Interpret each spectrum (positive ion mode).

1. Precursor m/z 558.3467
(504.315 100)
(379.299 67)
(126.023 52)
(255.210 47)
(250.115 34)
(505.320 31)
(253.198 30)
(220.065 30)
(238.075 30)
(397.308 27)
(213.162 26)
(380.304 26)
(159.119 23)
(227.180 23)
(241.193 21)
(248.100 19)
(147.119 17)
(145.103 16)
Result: Tentatively CC(CCCC(C)C1CCC2C3C(O)CC4CC(O)CCC4(C)C3CC(O)C12C)C(=O)NCCS(=O)(=O)O or a related isomer (C29H51NO7S, [M+H]+). Likely class: Steroids and steroid derivatives. (p = 0.52). Retention 5.2 min.
Annotated peaks: m/z 504.315 C29H46NO4S+ (3 H2O lost) | m/z 397.308 C27H41O2+ | m/z 255.210 C19H27+ | m/z 253.198 C16H29S+ | m/z 241.193 C18H25+ | m/z 238.075 C8H16NO5S+ | m/z 220.065 C8H14NO4S+ | m/z 213.162 C16H21+ | m/z 159.119 C9H19S+ | m/z 147.119 C8H19S+ | m/z 145.103 C11H13+ | m/z 126.023 C2H8NO3S+
Ranked candidates for C29H51NO7S [M+H]+: CC(CCC(O)C(C)C1CCC2C3CCC4CC(O)CCC4(C)C3CC(O)C12C)C(=O)NCCS(=O)(=O)O (in silico) (0.06) | CC(CCC(O)C(C)C1CCC2C3C(O)CC4CC(O)CCC4(C)C3CCC12C)C(=O)NCCS(=O)(=O)O (in silico) (0.04) | CC(CCCC(C)C1CCC2C3C(O)CC4CC(O)CCC4(C)C3CC(O)C12C)C(=O)NCCS(=O)(=O)O (0.03) | none of these (0.87)

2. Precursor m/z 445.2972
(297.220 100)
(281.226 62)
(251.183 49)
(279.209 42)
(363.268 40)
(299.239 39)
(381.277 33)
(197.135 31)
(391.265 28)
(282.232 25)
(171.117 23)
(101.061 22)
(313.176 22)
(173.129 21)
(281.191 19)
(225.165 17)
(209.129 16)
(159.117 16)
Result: Best ion formula, uncertain: C27H41O5+. This scan alone may not settle the call. (p = 0.78). Retention 5.2 min.
Annotated peaks: m/z 391.265 C27H35O2+ (3 H2O lost) | m/z 381.277 C26H37O2+ (CH2O2 + H2O lost) | m/z 363.268 C26H35O+ (CH6O4 lost) | m/z 299.239 C21H31O+ | m/z 297.220 C21H29O+ | m/z 281.226 C21H29+ | m/z 281.191 C20H25O+ | m/z 279.209 C21H27+ | m/z 251.183 C12H27O5+ | m/z 225.165 C17H21+ | m/z 171.117 C13H15+ | m/z 159.117 C12H15+ | m/z 101.061 C5H9O2+

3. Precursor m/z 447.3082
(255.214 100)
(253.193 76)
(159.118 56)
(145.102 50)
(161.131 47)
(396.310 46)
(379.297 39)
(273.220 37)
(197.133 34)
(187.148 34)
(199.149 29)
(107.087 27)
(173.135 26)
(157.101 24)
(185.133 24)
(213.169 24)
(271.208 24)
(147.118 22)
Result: Best ion formula, uncertain: C27H43O5+. Retention 5.3 min.

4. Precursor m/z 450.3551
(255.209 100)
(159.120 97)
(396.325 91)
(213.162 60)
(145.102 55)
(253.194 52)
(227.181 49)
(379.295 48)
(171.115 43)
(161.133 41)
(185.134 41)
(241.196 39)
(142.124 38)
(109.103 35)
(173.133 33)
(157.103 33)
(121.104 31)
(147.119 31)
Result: Composition C27H48NO4+; not identified further. Much of the strong signal is not assigned to this ion. Retention 5.3 min.

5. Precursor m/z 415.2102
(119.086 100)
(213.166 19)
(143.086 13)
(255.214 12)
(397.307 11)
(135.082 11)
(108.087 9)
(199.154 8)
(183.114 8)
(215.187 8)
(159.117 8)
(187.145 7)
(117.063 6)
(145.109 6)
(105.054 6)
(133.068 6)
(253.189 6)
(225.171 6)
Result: Best ion formula, uncertain: C24H31O6+. (p = 0.86). Retention 5.4 min.
Annotated peaks: m/z 159.117 C12H15+ | m/z 143.086 C11H11+ | m/z 135.082 C9H11O+ | m/z 119.086 C9H11+ | m/z 105.054 C4H9O3+

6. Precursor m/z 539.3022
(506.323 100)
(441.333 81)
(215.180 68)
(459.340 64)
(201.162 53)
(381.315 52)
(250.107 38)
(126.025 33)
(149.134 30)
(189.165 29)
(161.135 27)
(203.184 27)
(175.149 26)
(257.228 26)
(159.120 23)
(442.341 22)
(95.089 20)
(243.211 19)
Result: Best ion formula, uncertain: C27H48NaO7S+. This scan alone may not settle the call. (p = 0.87). Retention 5.4 min.
Annotated peaks: m/z 459.340 C27H48NaO4+ (SO3 lost) | m/z 441.333 C27H46NaO3+ (H2O4S lost) | m/z 243.211 C18H27+ | m/z 215.180 C16H23+ | m/z 203.184 C12H27S+ | m/z 189.165 C14H21+ | m/z 175.149 C13H19+ | m/z 161.135 C9H21S+ | m/z 159.120 C9H19S+ | m/z 149.134 C11H17+

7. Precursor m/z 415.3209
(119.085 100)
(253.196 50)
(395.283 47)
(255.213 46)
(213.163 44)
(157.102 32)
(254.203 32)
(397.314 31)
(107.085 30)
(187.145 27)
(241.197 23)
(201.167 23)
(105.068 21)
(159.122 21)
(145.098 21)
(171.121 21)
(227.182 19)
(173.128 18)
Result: Composition C27H43O3+; not identified further. Retention 5.5 min.

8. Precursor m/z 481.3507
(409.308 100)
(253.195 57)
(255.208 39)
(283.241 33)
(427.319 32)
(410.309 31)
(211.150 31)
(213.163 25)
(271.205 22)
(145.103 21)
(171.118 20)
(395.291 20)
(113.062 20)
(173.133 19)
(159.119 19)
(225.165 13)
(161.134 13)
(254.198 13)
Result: Best ion formula, uncertain: C28H49O6+. This ion alone may not settle the call. (p = 0.87). Retention 5.6 min.
Annotated peaks: m/z 427.319 C28H43O3+ (3 H2O lost) | m/z 409.308 C28H41O2+ (H8O4 lost) | m/z 395.291 C27H39O2+ (CH10O4 lost) | m/z 253.195 C19H25+ | m/z 225.165 C17H21+ | m/z 213.163 C16H21+ | m/z 173.133 C13H17+ | m/z 171.118 C13H15+

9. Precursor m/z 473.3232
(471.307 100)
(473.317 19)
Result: Best ion formula, uncertain: C27H46NaO5+. This scan alone may not settle the call. Retention 5.6 min.

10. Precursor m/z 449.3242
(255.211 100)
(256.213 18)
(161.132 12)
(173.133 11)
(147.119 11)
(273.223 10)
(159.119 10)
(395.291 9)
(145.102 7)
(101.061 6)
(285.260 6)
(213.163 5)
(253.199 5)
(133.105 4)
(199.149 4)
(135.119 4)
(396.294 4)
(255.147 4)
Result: Composition C27H45O5+; not identified further. Likely class: Steroids and steroid derivatives. This scan alone may not settle the call. (p = 0.98). Retention 5.8 min.
Annotated peaks: m/z 395.291 C27H39O2+ (3 H2O lost) | m/z 273.223 C19H29O+ | m/z 255.211 C19H27+ | m/z 213.163 C16H21+ | m/z 199.149 C15H19+ | m/z 173.133 C13H17+ | m/z 161.132 C12H17+ | m/z 145.102 C11H13+ | m/z 101.061 C5H9O2+
Ranked candidates: CC(CCCC(C)C1C(O)CC2C3C(O)CC4CC(O)CCC4(C)C3CC(O)C21C)C(=O)O as [M+H-H2O]+ (0.13) | 7beta,12alpha-Dihydroxy-3-oxo-5beta-cholestan-26-oic acid, CC(CCCC(C)C1CCC2C3C(O)CC4CC(=O)CCC4(C)C3CC(O)C12C)C(=O)O as [M+H]+ (0.06) | none of these (0.81)

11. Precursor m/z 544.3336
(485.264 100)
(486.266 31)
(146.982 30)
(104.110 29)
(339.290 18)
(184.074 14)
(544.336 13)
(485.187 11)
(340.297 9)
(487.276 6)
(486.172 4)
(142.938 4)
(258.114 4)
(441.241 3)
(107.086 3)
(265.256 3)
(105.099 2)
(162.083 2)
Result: Ion C26H52NNaO7P+, likely [M+Na]+ of C26H52NO7P; structure open. Likely class: Glycerophospholipids. (p = 0.95). Retention 6.0 min.
Annotated peaks: m/z 544.336 precursor | m/z 487.276 C23H45NaO7P+ (C3H7N lost) | m/z 485.264 C23H43NaO7P+ (C3H9N lost) | m/z 146.982 C2H5NaO4P+

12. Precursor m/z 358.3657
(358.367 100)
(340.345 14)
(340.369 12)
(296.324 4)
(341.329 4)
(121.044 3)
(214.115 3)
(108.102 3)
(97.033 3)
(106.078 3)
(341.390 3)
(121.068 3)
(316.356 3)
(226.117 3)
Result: Best ion formula, uncertain: C22H48NO2+. This scan alone may not settle the call. Retention 6.1 min.

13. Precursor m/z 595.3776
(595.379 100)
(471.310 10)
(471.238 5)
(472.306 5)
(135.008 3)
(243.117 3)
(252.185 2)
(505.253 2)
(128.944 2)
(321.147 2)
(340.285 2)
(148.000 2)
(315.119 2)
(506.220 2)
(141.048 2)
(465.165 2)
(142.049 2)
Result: Ion C31H56NaO9+, likely [M+Na]+ of C31H56O9; structure open. This ion alone may not settle the call. (p = 0.81). Retention 6.5 min.
Annotated peaks: m/z 595.379 precursor | m/z 471.310 C29H43O5+ | m/z 243.117 C19H15+

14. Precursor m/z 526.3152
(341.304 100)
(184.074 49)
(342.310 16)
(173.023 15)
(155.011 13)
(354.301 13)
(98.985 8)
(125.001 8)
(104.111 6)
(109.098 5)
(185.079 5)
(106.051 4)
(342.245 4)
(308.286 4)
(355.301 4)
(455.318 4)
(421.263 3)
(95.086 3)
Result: A weak lead: LPS 18:0, C24H48NO9P, [M+H]+. (p = 0.56). Retention 6.5 min.
Annotated peaks: m/z 354.301 C21H40NO3+ | m/z 342.245 C22H32NO2+ | m/z 341.304 C21H41O3+ | m/z 125.001 C2H6O4P+ | m/z 98.985 H4O4P+

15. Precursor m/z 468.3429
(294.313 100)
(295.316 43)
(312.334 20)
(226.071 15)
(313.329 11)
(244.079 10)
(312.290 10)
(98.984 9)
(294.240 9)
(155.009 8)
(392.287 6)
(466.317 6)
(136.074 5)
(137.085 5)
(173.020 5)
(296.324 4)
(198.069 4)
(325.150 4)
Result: Best ion formula, uncertain: C23H51NO6P+. (p = 0.81). Retention 6.5 min.
Annotated peaks: m/z 312.290 C19H38NO2+ | m/z 294.313 C20H40N+ | m/z 173.020 C3H10O6P+ | m/z 155.009 C3H8O5P+ | m/z 136.074 C8H10NO+ | m/z 98.984 H4O4P+

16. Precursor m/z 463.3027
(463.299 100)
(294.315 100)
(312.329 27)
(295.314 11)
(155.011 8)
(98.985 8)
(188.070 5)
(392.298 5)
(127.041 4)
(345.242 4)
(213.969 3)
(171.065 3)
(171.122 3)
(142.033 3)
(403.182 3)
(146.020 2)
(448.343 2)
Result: Composition C25H44NaO6+; not identified further. This ion alone may not settle the call. Retention 6.5 min.

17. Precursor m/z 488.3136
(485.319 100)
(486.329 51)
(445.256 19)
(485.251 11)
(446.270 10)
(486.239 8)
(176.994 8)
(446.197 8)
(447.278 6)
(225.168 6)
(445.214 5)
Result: Composition C23H48NNaO6P+; not identified further. This scan alone may not settle the call. Much of the strong signal is not assigned to this ion. Retention 6.5 min.

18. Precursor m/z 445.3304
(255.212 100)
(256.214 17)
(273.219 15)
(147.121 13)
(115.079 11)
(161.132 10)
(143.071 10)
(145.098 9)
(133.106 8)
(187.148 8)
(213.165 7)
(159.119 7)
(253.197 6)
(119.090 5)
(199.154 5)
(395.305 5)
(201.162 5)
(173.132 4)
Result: Ion C28H45O4+, likely [M+H]+ of C28H44O4; structure open. Likely class: Steroids and steroid derivatives. (p = 0.76). Retention 6.6 min.
Annotated peaks: m/z 273.219 C19H29O+ | m/z 255.212 C19H27+ | m/z 253.197 C19H25+ | m/z 213.165 C16H21+ | m/z 201.162 C15H21+ | m/z 187.148 C14H19+ | m/z 173.132 C13H17+ | m/z 161.132 C12H17+ | m/z 143.071 C7H11O3+

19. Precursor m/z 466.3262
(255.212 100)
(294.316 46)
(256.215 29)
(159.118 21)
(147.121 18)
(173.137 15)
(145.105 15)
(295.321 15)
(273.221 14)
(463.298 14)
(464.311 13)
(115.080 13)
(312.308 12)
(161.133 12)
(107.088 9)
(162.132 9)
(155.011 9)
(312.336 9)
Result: Best ion formula, uncertain: C23H49NO6P+. This scan alone may not settle the call. (p = 0.79). Retention 6.6 min.
Annotated peaks: m/z 294.316 C20H40N+ | m/z 255.212 C19H27+ | m/z 161.133 C12H17+ | m/z 159.118 C12H15+ | m/z 155.011 C3H8O5P+

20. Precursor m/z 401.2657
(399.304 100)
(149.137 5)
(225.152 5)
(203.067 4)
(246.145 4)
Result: Best ion formula, uncertain: C25H37O4+. This scan alone may not settle the call. Much of the strong signal is not assigned to this ion. Retention 6.8 min.

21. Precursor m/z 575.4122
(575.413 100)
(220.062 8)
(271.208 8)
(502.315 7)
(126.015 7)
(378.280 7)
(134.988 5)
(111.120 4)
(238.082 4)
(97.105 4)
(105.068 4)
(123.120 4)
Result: Best ion formula, uncertain: C30H60N2O6P+. This scan alone may not settle the call. Retention 6.9 min.

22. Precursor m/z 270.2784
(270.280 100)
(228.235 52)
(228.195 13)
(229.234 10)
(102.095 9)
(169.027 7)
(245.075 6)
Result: Composition C17H36NO+; not identified further. This scan alone may not settle the call. Retention 7.1 min.

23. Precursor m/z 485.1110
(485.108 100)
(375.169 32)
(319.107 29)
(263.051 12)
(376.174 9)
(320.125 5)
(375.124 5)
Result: Composition C23H21F3N2NaO3S+; not identified further. This ion alone may not settle the call. (p = 0.90). Retention 7.1 min.

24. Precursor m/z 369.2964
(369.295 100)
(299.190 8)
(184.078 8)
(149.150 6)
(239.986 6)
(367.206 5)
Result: Likely siloxane background ion. This scan alone may not settle the call. (p = 0.93). Retention 7.2 min.

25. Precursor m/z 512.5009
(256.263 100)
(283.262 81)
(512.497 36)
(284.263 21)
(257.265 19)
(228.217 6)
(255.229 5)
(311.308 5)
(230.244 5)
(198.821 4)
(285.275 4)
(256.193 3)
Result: Composition C32H66NO3+; not identified further. This scan alone may not settle the call. (p = 0.96). Retention 7.6 min.
Annotated peaks: m/z 283.262 C18H35O2+ | m/z 256.263 C16H34NO+ | m/z 255.229 C16H31O2+

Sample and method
Source given for the study: animalia
MS platform: maXis
Preparation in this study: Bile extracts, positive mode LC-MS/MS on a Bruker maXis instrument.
Material: bile
Method: positive mode LC-MS/MS, maXis
Data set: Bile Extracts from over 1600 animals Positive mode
